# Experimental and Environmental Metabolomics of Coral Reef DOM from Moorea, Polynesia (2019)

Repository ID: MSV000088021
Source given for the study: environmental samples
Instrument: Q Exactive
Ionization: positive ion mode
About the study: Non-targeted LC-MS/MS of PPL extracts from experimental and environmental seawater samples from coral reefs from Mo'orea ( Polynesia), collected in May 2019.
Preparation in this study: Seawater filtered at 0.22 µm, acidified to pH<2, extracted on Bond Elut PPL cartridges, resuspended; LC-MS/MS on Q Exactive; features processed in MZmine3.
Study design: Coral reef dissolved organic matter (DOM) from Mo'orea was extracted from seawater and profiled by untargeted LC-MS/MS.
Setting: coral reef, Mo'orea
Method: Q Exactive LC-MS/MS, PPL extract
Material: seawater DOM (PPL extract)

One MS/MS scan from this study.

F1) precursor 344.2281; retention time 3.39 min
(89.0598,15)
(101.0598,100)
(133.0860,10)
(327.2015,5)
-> Assigned ions: 327.2015 C14H31O8+, 133.0860 C6H13O3+, 101.0598 C5H9O2+, 89.0598 C4H9O2+. [M+NH4]+ of C14H30O8; a weak lead is heptaethylene glycol, OCCOCCOCCOCCOCCOCCOCCO or something close to it. Class: Organooxygen compounds.
Ranked candidates for C14H30O8 [M+NH4]+: heptaethylene glycol, OCCOCCOCCOCCOCCOCCOCCO (0.43); other (0.57)
